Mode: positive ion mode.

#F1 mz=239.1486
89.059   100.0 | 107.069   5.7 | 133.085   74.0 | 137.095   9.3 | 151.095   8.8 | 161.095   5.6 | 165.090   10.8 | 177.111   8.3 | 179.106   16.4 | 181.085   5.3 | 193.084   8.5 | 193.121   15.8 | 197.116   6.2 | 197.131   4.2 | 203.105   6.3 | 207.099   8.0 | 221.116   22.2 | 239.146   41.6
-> Likely pentaethylene glycol, OCCOCCOCCOCCOCCO or a close isomer (C10H22O6, [M+H]+). Likely class: Organooxygen compounds. Elutes at 15.0 min.
Peaks: m/z 89.059 C4H9O2+; m/z 107.069 C4H11O3+; m/z 133.085 C6H13O3+; m/z 137.095 C9H13O+; m/z 151.095 C6H15O4+ loss of C4H8O2; m/z 177.111 C8H17O4+ loss of C2H6O2; m/z 239.146 C10H23O6+ precursor
Structure candidates for C10H22O6 [M+H]+, most likely first: pentaethylene glycol, OCCOCCOCCOCCOCCO (41%); something else (59%)

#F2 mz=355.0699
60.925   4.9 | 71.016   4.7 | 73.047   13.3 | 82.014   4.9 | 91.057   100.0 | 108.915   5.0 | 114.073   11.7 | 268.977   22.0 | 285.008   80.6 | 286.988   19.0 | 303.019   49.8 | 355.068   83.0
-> Reads as siloxane background ion. A better scan would help confirm this. Elutes at 15.5 min.

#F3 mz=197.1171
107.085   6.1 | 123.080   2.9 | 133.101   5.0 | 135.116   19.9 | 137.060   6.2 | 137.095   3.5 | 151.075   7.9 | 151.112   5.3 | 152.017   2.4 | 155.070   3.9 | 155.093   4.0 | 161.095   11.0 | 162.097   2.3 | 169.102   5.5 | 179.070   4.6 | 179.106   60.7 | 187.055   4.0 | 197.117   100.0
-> Likely Loliolide, CC1(C)CC(O)CC2(C)OC(=O)C=C12 or a close isomer (C11H16O3, [M+H]+). Elutes at 15.1 min.
Peaks: m/z 107.085 C8H11+ loss of C3H6O3; m/z 123.080 C8H11O+ loss of C3H6O2; m/z 133.101 C10H13+ loss of CH2O2 + H2O; m/z 135.116 C10H15+ loss of CH2O3; m/z 137.060 C8H9O2+ loss of C3H8O; m/z 137.095 C9H13O+ loss of C2H4O2; m/z 151.075 C9H11O2+ loss of C2H6O; m/z 151.112 C10H15O+ loss of CH2O2; m/z 155.070 C8H11O3+ loss of C3H6; m/z 161.095 C11H13O+ loss of 2 H2O; m/z 179.106 C11H15O2+ loss of H2O; m/z 197.117 C11H17O3+ precursor
Structure candidates for C11H16O3 [M+H]+, most likely first: Loliolide, CC1(C)CC(O)CC2(C)OC(=O)C=C12 (44%); something else (56%)

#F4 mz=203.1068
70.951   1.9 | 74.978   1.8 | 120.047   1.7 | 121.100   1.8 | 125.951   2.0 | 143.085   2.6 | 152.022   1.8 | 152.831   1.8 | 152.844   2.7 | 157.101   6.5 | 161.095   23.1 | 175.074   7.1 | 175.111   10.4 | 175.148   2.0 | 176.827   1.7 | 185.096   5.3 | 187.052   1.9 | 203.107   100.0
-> Ion formula probably C13H15O2+. Another ion of the same compound would help confirm this. Elutes at 15.6 min.
Peaks: m/z 121.100 C9H13+ loss of C4H2O2; m/z 143.085 C11H11+ loss of C2H4O2; m/z 157.101 C12H13+ loss of CH2O2; m/z 161.095 C11H13O+ loss of C2H2O; m/z 175.074 C11H11O2+ loss of C2H4; m/z 175.111 C12H15O+ loss of CO; m/z 185.096 C13H13O+ loss of H2O; m/z 203.107 C13H15O2+ precursor

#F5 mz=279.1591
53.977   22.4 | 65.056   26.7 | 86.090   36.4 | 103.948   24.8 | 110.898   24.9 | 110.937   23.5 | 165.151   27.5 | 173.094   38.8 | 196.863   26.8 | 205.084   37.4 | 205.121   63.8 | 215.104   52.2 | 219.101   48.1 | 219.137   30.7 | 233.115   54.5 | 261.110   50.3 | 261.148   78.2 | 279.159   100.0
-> The ion is C16H23O4+. Elutes at 16.0 min.

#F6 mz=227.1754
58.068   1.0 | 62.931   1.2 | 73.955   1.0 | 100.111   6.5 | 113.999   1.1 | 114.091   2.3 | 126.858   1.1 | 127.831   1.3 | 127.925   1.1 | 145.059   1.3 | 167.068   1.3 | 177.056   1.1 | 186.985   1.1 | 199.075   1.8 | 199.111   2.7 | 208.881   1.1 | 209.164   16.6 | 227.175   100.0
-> The ion is C12H23N2O2+. A better scan would help confirm this. Elutes at 16.0 min.
Peaks: m/z 100.111 C6H14N+; m/z 114.091 C6H12NO+; m/z 209.164 C12H21N2O+ loss of H2O; m/z 227.175 C12H23N2O2+ precursor

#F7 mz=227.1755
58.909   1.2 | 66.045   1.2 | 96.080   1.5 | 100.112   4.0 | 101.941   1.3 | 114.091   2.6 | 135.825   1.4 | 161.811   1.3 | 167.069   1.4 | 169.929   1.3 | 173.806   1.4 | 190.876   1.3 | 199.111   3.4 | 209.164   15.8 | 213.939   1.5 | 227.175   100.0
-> Ion C12H23N2O2+, likely [M+H]+ of C12H22N2O2; structure open. A better scan would help confirm this. Elutes at 15.4 min.
Peaks: m/z 96.080 C6H10N+; m/z 100.112 C6H14N+; m/z 114.091 C6H12NO+; m/z 209.164 C12H21N2O+ loss of H2O; m/z 227.175 C12H23N2O2+ precursor

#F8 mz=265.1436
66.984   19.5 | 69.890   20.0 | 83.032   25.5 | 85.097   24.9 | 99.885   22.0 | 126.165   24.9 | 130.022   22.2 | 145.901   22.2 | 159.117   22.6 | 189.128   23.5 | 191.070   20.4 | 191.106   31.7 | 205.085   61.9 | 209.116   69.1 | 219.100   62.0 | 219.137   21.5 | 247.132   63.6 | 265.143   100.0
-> Ion formula probably C15H21O4+. Elutes at 15.4 min.
Peaks: m/z 159.117 C12H15+; m/z 191.070 C11H11O3+ loss of C4H10O; m/z 191.106 C12H15O2+ loss of C3H6O2; m/z 205.085 C12H13O3+ loss of C3H8O; m/z 209.116 C12H17O3+ loss of C3H4O; m/z 219.100 C13H15O3+ loss of C2H6O; m/z 219.137 C14H19O2+ loss of CH2O2; m/z 247.132 C15H19O3+ loss of H2O; m/z 265.143 C15H21O4+ precursor
Structure candidates for C15H20O4 [M+H]+, most likely first: C=C(C)C1Cc2c(cc(OC)c(C(C)O)c2OC)O1 (17%); something else (83%)

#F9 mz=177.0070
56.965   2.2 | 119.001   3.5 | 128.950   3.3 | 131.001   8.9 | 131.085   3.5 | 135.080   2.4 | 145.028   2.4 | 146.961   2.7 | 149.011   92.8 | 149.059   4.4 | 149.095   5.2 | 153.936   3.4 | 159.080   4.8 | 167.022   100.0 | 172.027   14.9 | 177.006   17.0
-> Reads as metal adduct ion. Elutes at 15.0 min.

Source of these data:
Source given for the study: environmental samples
Acquired on: LTQ Orbitrap Elite
Latitude and longitude as deposited: 32.58 N, 117.13 W
Site: Imperial Beach
Method: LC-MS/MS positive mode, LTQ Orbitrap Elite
Setting: surf zone
Material: seawater or river water
Extract: PPL solid-phase extraction
Title: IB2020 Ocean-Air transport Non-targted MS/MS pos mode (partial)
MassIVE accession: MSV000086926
